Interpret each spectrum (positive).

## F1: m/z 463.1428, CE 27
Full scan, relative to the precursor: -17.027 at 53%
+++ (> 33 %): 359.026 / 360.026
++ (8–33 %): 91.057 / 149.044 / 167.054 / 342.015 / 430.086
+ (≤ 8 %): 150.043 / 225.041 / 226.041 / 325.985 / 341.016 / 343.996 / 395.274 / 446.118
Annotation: Likely siloxane background ion. A better scan would help confirm this. RT = 410 s

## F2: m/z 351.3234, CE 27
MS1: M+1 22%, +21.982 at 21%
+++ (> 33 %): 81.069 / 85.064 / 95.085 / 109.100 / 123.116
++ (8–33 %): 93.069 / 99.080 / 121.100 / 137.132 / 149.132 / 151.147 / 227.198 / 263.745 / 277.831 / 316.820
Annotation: Tentative composition C23H43O2+. RT = 407 s.
Assigned peaks: 227.198 C14H27O2+; 151.147 C11H19+; 149.132 C11H17+; 137.132 C10H17+; 123.116 C9H15+; 121.100 C9H13+; 109.100 C8H13+; 99.080 C6H11O+; 95.085 C7H11+; 93.069 C7H9+; 85.064 C5H9O+; 81.069 C6H9+

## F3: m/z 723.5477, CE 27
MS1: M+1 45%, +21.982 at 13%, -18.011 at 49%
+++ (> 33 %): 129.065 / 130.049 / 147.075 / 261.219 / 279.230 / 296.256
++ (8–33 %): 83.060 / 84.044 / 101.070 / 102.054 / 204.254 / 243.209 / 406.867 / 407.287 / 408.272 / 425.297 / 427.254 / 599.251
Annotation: Fragments with one fitting formula: 102.054 C4H8NO2+, 101.070 C4H9N2O+, 83.060 C4H7N2+. Formula: undetermined. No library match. RT = 409 s

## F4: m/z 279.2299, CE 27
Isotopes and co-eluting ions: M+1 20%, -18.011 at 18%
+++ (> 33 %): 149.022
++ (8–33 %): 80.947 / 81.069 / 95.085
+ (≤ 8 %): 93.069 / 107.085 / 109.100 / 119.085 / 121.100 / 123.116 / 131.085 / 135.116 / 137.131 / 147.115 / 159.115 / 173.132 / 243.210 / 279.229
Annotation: The ion is C18H31O2+. Some main peaks are unassigned, so the spectrum may be mixed. RT = 408 s

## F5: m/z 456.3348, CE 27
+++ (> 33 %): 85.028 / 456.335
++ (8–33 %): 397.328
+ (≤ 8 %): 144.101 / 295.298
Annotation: Fragments with one fitting formula: 85.028 C4H5O2+. Tentative formulas, best first: C25H46NO6+ (score 0.26, explains 100%). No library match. The spectrum may be mixed. RT = 408 s

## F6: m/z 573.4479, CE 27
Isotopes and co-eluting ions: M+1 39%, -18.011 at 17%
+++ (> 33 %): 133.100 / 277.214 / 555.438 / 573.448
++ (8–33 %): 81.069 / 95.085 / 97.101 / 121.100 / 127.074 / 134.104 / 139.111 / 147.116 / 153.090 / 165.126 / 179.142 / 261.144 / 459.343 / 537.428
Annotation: Tentative composition C36H61O5+. A better scan would help confirm this. RT = 409 s.
Assigned peaks: 573.448 precursor; 555.438 C36H59O4+; 537.428 C36H57O3+; 459.343 C29H47O4+; 277.214 C18H29O2+; 179.142 C12H19O+; 165.126 C11H17O+; 153.090 C9H13O2+; 147.116 C11H15+; 139.111 C9H15O+; 133.100 C10H13+; 127.074 C7H11O2+; 121.100 C9H13+; 97.101 C7H13+; 95.085 C7H11+; 81.069 C6H9+

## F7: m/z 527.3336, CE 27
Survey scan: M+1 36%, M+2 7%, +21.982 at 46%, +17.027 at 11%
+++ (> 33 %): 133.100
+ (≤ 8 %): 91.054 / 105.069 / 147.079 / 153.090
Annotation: Likely formula C32H46O6 ([M+H]+, ion C32H47O6+). RT = 406 s.
Assigned peaks: 147.079 C10H11O+; 133.100 C10H13+; 91.054 C7H7+

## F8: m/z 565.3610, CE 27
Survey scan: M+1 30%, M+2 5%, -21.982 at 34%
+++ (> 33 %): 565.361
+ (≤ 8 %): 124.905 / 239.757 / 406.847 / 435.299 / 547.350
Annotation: Likely formula C29H54N2O5S ([M+Na]+, ion C29H54N2NaO5S+). This ion alone may not settle the call. RT = 408 s.
Assigned peaks: 565.361 precursor; 547.350 C29H52N2NaO4S+

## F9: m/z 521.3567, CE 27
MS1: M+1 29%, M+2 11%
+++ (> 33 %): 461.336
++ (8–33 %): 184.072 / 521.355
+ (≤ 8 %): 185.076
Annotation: Tentative composition C32H50NaO4+. RT = 404 s.
Assigned peaks: 521.355 precursor; 461.336 C30H46NaO2+

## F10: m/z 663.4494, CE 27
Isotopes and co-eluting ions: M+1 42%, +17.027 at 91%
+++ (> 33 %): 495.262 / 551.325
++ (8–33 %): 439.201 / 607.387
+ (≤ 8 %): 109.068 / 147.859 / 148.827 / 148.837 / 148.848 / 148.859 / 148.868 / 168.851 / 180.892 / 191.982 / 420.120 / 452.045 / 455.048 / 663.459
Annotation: Likely Tris(2,4-di-tert-butylphenyl)phosphate, CC(C)(C)c1ccc(OP(=O)(Oc2ccc(C(C)(C)C)cc2C(C)(C)C)Oc2ccc(C(C)(C)C)cc2C(C)(C)C)c(C(C)(C)C)c1 or a close isomer (C42H63O4P, [M+H]+). Class: Organic phosphoric acids and derivatives. RT = 404 s.
Assigned peaks: 607.387 C38H56O4P+; 551.325 C34H48O4P+; 495.262 C30H40O4P+; 439.201 C26H32O4P+
Chance of each structure for C42H63O4P [M+H]+: Tris(2,4-di-tert-butylphenyl)phosphate, CC(C)(C)c1ccc(OP(=O)(Oc2ccc(C(C)(C)C)cc2C(C)(C)C)Oc2ccc(C(C)(C)C)cc2C(C)(C)C)c(C(C)(C)C)c1 (39%); tris(3,5-ditert-butylphenyl) phosphate, CC(C)(C)c1cc(OP(=O)(Oc2cc(C(C)(C)C)cc(C(C)(C)C)c2)Oc2cc(C(C)(C)C)cc(C(C)(C)C)c2)cc(C(C)(C)C)c1 (4%); none of these (57%)

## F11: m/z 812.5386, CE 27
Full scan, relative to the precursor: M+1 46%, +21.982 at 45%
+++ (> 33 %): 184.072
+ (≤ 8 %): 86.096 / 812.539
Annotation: Probably PC 36:5;O2, C44H78NO10P, as [M+H]+. RT = 410 s.
Assigned peaks: 812.539 precursor; 184.072 C5H15NO4P+

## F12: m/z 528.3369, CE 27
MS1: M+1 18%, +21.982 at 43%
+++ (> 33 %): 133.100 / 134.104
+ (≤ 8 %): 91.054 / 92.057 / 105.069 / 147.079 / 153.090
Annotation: Tentative composition C32H47O6+. The selected precursor is its M+1 isotope peak. RT = 406 s

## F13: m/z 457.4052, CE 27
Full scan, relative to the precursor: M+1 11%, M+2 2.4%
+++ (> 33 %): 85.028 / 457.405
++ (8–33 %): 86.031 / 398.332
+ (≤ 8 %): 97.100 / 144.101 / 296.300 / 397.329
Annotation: The ion is C27H54NO4+. Class: Fatty Acyls. The selected precursor is its M+1 isotope peak. RT = 406 s

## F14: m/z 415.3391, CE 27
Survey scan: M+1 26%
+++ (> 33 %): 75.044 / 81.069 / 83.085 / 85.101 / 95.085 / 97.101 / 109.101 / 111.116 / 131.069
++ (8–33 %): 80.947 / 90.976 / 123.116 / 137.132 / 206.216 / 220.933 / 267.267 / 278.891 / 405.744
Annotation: Likely formula C24H46O5 ([M+H]+, ion C24H47O5+). RT = 407 s.
Assigned peaks: 267.267 C18H35O+; 137.132 C10H17+; 131.069 C6H11O3+; 123.116 C9H15+; 111.116 C8H15+; 109.101 C8H13+; 97.101 C7H13+; 95.085 C7H11+; 85.101 C6H13+; 83.085 C6H11+; 81.069 C6H9+; 75.044 C3H7O2+

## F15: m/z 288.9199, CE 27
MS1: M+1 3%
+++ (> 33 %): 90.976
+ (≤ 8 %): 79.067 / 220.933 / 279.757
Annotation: Likely inorganic or metal-containing ion. RT = 409 s

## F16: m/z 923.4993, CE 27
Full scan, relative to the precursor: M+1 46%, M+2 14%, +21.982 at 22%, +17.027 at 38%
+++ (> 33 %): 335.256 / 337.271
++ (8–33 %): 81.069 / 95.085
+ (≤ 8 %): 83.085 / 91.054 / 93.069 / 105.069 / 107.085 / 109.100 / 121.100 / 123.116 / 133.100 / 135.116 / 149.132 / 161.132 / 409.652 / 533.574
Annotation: Likely formula C45H80O15P2 ([M+H]+, ion C45H81O15P2+). Class: Glycerophospholipids. RT = 408 s.
Assigned peaks: 337.271 C21H37O3+; 335.256 C21H35O3+; 121.100 C9H13+; 109.100 C8H13+; 95.085 C7H11+; 81.069 C6H9+
Chance of each structure for C45H80O15P2 [M+H]+: CCC=CC=CC=CCCCCCCCCCC(=O)OCC(O)COP(=O)(O)OCC(O)COP(=O)(O)OCC(O)COC(=O)CCCCCCCCC=CC=CCCCCC (30%); none of these (70%)

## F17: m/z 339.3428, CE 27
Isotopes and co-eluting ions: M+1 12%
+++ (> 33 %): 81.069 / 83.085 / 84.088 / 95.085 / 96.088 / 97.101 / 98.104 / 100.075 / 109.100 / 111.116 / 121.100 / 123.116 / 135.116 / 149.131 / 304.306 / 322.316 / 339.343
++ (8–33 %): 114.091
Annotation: A weak lead: FA 22:1 amide, C22H43NO, [M+H]+. The selected precursor is its M+1 isotope peak. RT = 407 s

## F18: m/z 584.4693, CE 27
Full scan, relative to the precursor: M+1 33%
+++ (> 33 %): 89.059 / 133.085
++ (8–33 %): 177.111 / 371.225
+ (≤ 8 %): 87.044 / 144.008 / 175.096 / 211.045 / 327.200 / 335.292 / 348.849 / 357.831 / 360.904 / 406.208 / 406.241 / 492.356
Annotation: [M+NH4]+ of C30H62O9; a weak lead is CCCCCCCCCCCCCCOCCOCCOCCOCCOCCOCCOCCOCCO or something close to it. Class: Organooxygen compounds. RT = 404 s.
Assigned peaks: 371.225 C16H35O9+; 327.200 C14H31O8+; 211.045 C6H11O8+; 177.111 C8H17O4+; 175.096 C8H15O4+; 133.085 C6H13O3+; 89.059 C4H9O2+; 87.044 C4H7O2+
Chance of each structure for C30H62O9 [M+NH4]+: CCCCCCCCCCCCCCOCCOCCOCCOCCOCCOCCOCCOCCO (58%); none of these (42%)

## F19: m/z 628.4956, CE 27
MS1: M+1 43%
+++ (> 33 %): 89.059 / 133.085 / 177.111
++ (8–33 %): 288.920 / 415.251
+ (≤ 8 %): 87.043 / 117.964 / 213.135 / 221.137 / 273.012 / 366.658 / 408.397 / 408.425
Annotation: [M+NH4]+ of C32H66O10; a weak lead is CCCCCCCCCCCCCCOCCOCCOCCOCCOCCOCCOCCOCCOCCO or something close to it. Class: Organooxygen compounds. RT = 405 s.
Assigned peaks: 415.251 C18H39O10+; 221.137 C10H21O5+; 177.111 C8H17O4+; 133.085 C6H13O3+; 89.059 C4H9O2+; 87.043 C4H7O2+
Chance of each structure for C32H66O10 [M+NH4]+: CCCCCCCCCCCCCCOCCOCCOCCOCCOCCOCCOCCOCCOCCO (64%); none of these (36%)

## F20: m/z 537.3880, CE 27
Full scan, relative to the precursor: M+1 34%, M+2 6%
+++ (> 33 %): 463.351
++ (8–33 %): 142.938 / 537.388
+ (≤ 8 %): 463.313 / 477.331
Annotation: Tentative composition C33H54NaO4+. RT = 408 s

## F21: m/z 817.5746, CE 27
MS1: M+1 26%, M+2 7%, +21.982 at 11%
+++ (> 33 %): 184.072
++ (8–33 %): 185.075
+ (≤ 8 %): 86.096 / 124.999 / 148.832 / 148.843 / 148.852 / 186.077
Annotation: Probably PC 36:3;O2, C44H82NO10P, as [M+H]+. The selected precursor is its M+1 isotope peak. RT = 405 s

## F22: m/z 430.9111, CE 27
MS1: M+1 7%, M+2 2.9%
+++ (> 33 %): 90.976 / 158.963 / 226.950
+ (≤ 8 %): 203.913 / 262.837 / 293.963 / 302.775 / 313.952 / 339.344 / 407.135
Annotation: Likely inorganic or metal-containing ion. RT = 407 s

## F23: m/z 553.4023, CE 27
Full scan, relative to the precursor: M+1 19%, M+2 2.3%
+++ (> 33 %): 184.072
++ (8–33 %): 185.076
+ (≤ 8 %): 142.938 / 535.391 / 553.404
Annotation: Probably LPC 20:0 or its isomer PC O-20:0, C28H58NO7P, as [M+H]+. The selected precursor is its M+1 isotope peak. RT = 408 s

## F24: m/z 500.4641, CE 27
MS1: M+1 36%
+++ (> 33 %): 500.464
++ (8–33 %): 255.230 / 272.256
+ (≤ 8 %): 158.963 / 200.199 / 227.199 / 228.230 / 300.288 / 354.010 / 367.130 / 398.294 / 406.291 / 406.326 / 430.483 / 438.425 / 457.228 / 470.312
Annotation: Tentative composition C30H62NO4+. RT = 410 s.
Assigned peaks: 500.464 precursor; 438.425 C28H56NO2+; 300.288 C18H38NO2+; 272.256 C16H34NO2+; 255.230 C16H31O2+; 228.230 C14H30NO+; 227.199 C14H27O2+; 200.199 C12H26NO+

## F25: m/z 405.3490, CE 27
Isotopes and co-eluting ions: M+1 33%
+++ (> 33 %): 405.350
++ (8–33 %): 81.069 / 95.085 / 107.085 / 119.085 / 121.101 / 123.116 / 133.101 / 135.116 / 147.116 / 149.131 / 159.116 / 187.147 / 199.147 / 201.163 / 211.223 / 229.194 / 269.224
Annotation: The ion is C30H45+. A better scan would help confirm this. RT = 407 s.
Assigned peaks: 405.350 precursor; 269.224 C20H29+; 229.194 C17H25+; 201.163 C15H21+; 199.147 C15H19+; 187.147 C14H19+; 159.116 C12H15+; 149.131 C11H17+; 147.116 C11H15+; 135.116 C10H15+; 133.101 C10H13+; 123.116 C9H15+; 121.101 C9H13+; 119.085 C9H11+; 107.085 C8H11+; 95.085 C7H11+; 81.069 C6H9+
Chance of each structure for C30H48O2 [M+H-2H2O]+: Ganodermadiol, CC(=CCCC(C)C1CCC2(C)C3=CCC4C(C)(CCC(O)C4(C)C)C3=CCC12C)CO (10%); none of these (90%)

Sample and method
Species: Helicoverpa armigera
Mass spectrometer: Thermo Fusion Tribrid Orbitrap
Study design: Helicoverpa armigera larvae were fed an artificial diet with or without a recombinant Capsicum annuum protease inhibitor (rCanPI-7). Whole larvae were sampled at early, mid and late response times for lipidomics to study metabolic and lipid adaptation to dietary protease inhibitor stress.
Sample: treatment: artificial diet with rCanPI-7 protease inhibitor; time: late response (48 h); material: whole larvae; medium: artificial diet; method: positive mode
Project: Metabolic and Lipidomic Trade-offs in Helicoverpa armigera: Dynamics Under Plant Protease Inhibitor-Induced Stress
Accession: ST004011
